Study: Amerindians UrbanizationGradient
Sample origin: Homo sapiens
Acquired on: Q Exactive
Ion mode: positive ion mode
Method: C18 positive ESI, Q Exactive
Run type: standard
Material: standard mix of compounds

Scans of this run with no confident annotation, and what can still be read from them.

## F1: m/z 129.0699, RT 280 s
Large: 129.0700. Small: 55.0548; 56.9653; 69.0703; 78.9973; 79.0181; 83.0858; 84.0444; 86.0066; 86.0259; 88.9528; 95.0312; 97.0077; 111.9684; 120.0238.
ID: Ion formula probably C10H9+.

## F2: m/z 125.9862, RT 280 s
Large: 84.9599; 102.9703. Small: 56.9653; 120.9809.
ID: Probably not a sample metabolite as such: calcium adduct ion, CaC3H4NO2+.

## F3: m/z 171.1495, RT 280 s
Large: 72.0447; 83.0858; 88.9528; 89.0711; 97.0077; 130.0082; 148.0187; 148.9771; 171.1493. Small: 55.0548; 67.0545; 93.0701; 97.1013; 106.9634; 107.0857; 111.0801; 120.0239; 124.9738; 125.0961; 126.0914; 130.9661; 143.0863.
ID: Tentatively 3-Cyclohexyl-1,1-dimethylurea, CN(C)C(=O)NC1CCCCC1 (C9H18N2O, [M+H]+).

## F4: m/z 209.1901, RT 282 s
Large: 84.9599; 95.0856 [C7H11+]; 107.0856 [C8H11+]; 109.1013 [C8H13+]; 125.0963 [C8H13O+ (C6H12 lost)]; 135.1169 [C10H15+ (C4H10O lost)]; 153.1275 [C10H17O+ (C4H8 lost)]; 209.1901 [C14H25O+ (precursor)]. Small: 57.0704 [C4H9+]; 69.0702 [C5H9+]; 83.0858 [C6H11+]; 85.1014 [C6H13+]; 93.0699 [C7H9+]; 97.0648 [C6H9O+]; 102.9702; 111.0804 [C7H11O+ (C7H14 lost)]; 121.1011 [C9H13+ (C5H12O lost)]; 143.9970; 149.0597; 149.1326 [C11H17+ (C3H8O lost)]; 167.1429 [C11H19O+ (C3H6 lost)]; 191.1796 [C14H23+ (H2O lost)].
ID: Ion formula C14H25O+; adduct and structure open.
Ranked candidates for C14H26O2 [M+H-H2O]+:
- 2,4,7,9-Tetramethyl-5-decyne-4,7-diol, CC(C)CC(C)(O)C#CC(C)(O)CC(C)C 0.30
- none of these 0.70

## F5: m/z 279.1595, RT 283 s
Large: 57.0704 [C4H9+]; 149.0235 [C8H5O3+]. Small: 81.0701; 95.0857 [C7H11+]; 117.0698; 150.0269.
ID: Ion C16H23O4+, likely [M+H]+ of C16H22O4; structure open. Class: Benzene and substituted derivatives.
Ranked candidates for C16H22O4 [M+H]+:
- Dibutyl phthalate, CCCCOC(=O)c1ccccc1C(=O)OCCCC 0.30
- Diisobutyl phthalate, CC(C)COC(=O)c1ccccc1C(=O)OCC(C)C 0.08
- none of these 0.62

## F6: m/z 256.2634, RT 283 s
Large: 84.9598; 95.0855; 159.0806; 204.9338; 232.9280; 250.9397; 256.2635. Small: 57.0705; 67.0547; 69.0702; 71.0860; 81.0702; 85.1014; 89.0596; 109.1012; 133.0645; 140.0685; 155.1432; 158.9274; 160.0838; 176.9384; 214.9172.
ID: Ion formula probably C16H34NO+. Some main peaks are unassigned, so the spectrum may be mixed.

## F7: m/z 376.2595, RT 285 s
Large: 376.2598 [C21H34N3O3+ (precursor)]. Small: 57.0703 [C4H9+ (*C(C)(C)C)]; 117.0698 [C9H9+]; 129.0695 [C10H9+]; 131.1516; 209.1286 [C11H17N2O2+]; 275.1757 [C16H23N2O2+ (*c1cc(NC(=O)C(C)(C)C)cc(NC(=O)C(C)(C)C)c1)]; 292.2012 [C16H26N3O2+ (*Nc1cc(NC(=O)C(C)(C)C)cc(NC(=O)C(C)(C)C)c1)]; 293.1830; 295.8595; 302.1864 [C17H24N3O2+ (C4H10O lost)]; 335.1639; 358.2464.
ID: [M+H]+ of C21H33N3O3, probably CC(C)(C)C(=O)Nc1cc(NC(=O)C(C)(C)C)cc(NC(=O)C(C)(C)C)c1.
Ranked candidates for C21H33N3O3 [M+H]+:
- CC(C)(C)C(=O)Nc1cc(NC(=O)C(C)(C)C)cc(NC(=O)C(C)(C)C)c1 0.75
- none of these 0.25

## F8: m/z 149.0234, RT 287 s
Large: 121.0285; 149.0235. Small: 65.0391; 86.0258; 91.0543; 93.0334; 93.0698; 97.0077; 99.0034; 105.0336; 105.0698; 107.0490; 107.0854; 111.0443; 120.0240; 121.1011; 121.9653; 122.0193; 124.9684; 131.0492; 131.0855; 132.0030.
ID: Ion formula C8H5O3+; adduct and structure open. May be an in-source fragment.

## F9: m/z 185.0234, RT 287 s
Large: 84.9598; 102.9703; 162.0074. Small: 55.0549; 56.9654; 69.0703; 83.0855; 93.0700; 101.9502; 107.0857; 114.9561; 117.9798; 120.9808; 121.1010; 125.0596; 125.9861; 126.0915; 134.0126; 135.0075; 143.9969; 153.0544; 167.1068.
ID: Probably not a sample metabolite as such: calcium adduct ion, CaC5H9N2O3+.

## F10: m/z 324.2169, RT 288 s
Large: 57.0705 [C4H9+]; 59.0497 [C3H7O+]; 87.0441 [C4H7O2+]; 89.0598; 149.0233 [C8H5O3+]. Small: 67.0544 [C5H7+]; 69.0704 [C5H9+]; 71.0861 [C5H11+]; 83.0858 [C6H11+]; 91.0548 [C7H7+]; 95.0855 [C7H11+]; 109.1015 [C8H13+]; 117.0693 [C9H9+]; 121.1011 [C9H13+]; 123.1169 [C9H15+]; 129.0699 [C10H9+]; 131.0855 [C10H11+]; 141.0698 [C11H9+]; 146.0084; 195.1227; 209.7661; 284.1096.
ID: Ion C18H30NO4+, likely [M+NH4]+ of C18H26O4; structure open.

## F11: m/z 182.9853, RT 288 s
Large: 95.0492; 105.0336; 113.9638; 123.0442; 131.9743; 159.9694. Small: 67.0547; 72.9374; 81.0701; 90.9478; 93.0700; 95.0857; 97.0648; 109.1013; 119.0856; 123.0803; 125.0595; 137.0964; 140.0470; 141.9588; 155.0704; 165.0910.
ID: Reads as inorganic or metal-containing ion.

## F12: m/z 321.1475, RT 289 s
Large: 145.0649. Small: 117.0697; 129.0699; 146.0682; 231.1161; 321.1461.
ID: Small ions: 129.0699 C10H9+, 117.0697 C9H9+. Ranked ion formulas (unconfirmed): C21H21O3+, score 0.38; C13H25N2O5S+, score 0.26.

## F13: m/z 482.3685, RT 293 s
Large: 57.0340 [C3H5O+]; 59.0496 [C3H7O+]; 69.0451; 99.0804 [C6H11O+]; 157.1225 [C9H17O2+]. Small: 81.0701 [C6H9+]; 83.0859; 89.0598; 97.0649; 101.0964 [C6H13O+]; 115.0755 [C6H11O2+]; 117.0912 [C6H13O2+]; 119.0856 [C9H11+]; 175.1326; 215.1644; 341.3054.
ID: Ion formula probably C24H52NO8+.
Ranked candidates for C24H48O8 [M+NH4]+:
- C=CCOCC(C)OCC(C)OCC(C)OCC(C)OCC(C)OCC(C)OCC(C)O (in silico) 0.15
- none of these 0.85

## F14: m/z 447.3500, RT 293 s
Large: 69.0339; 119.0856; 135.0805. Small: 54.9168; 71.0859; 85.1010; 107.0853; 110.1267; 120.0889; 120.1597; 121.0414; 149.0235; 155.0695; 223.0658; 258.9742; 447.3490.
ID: Small ions: 119.0856 C9H11+, 69.0339 C4H5O+. Ranked ion formulas (unconfirmed): C25H51O4S+, score 0.38.

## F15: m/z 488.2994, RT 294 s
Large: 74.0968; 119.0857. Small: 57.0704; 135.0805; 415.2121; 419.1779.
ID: Small ions: 119.0857 C9H11+, 74.0968 C4H12N+. Ranked ion formulas (unconfirmed): C21H47NO9P+, score 0.39; C28H42NO6+, score 0.30.

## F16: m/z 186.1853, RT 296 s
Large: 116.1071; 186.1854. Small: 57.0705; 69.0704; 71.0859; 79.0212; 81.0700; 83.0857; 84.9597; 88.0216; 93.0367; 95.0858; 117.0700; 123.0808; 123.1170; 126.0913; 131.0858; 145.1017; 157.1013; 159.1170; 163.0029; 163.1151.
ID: Ion C11H24NO+, likely [M+H]+ of C11H23NO; structure open.

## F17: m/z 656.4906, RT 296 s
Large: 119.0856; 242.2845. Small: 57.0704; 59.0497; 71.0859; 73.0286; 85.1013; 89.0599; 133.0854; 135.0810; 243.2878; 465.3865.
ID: Small ions: 135.0810 C9H11O+, 119.0856 C9H11+, 89.0599 C4H9O2+, 85.1013 C6H13+, 71.0859 C5H11+, 57.0704 C4H9+. Ranked ion formulas (unconfirmed): C40H66NO6+, score 0.44; C37H70NO6S+, score 0.18.

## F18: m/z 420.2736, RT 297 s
Large: 135.0806 [C9H11O+]; 175.1113 [C12H15O+]; 193.1223 [C12H17O2+]. Small: 57.0706 [C4H9+]; 71.0859 [C5H11+]; 71.8837; 85.1015 [C6H13+]; 89.0597; 107.0495; 149.0232 [C8H5O3+]; 161.0963; 241.9344; 251.1644 [C15H23O3+]; 252.9628; 347.0730; 358.2713.
ID: Tentatively CC(O)COc1ccc(C(C)(C)c2ccc(OCC(C)OCC(C)O)cc2)cc1 (C24H34O5, [M+NH4]+). Class: Benzene and substituted derivatives.
Ranked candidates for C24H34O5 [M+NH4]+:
- CC(O)COc1ccc(C(C)(C)c2ccc(OCC(C)OCC(C)O)cc2)cc1 0.70
- none of these 0.30

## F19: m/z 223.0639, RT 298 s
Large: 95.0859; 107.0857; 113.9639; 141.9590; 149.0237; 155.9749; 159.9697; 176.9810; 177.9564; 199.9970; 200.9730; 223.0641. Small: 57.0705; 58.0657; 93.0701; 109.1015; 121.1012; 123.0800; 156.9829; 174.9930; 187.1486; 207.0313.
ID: Reads as inorganic or metal-containing ion. A better scan would help confirm this.

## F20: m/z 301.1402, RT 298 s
Large: 67.0547 [C5H7+]; 81.0702 [C6H9+]; 95.0857 [C7H11+]; 109.1015 [C8H13+]; 301.1409 [C16H22NaO4+ (precursor)]. Small: 57.0704 [C4H9+]; 69.0703 [C5H9+]; 83.0858 [C6H11+]; 85.0648 [C5H9O+]; 89.0597; 93.0698 [C7H9+]; 95.0490 [C6H7O+]; 105.0704 [C8H9+]; 111.1168 [C8H15+]; 113.0598 [C6H9O2+]; 121.1010 [C9H13+]; 131.0858 [C10H11+]; 133.0858; 135.1172 [C10H15+]; 282.3147; 283.1725; 284.2932.
ID: Ion formula probably C16H22NaO4+. A better scan would help confirm this.

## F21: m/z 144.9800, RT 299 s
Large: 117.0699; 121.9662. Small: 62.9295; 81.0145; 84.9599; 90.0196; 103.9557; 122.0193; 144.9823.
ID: Reads as inorganic or metal-containing ion.

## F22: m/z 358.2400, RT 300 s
Large: 81.0701 [C6H9+]; 91.0542 [C7H7+]; 95.0858 [C7H11+]; 105.0702 [C8H9+]; 117.0700 [C9H9+]; 119.0858 [C9H11+]; 129.0700 [C10H9+]; 131.0857 [C10H11+]; 133.0645 [C9H9O+]; 161.0964 [C11H13O+]. Small: 57.0705 [C4H9+]; 69.0705 [C5H9+]; 92.0575; 105.0335 [C7H5O+]; 107.0858 [C8H11+]; 109.1013 [C8H13+]; 121.1011 [C9H13+]; 133.1018 [C10H13+]; 135.1173 [C10H15+]; 145.0652 [C10H9O+]; 219.1180; 263.1429 [C19H19O+ (C3H13NO2 lost)].
ID: Ion C22H32NO3+, likely [M+NH4]+ of C22H28O3; structure open.
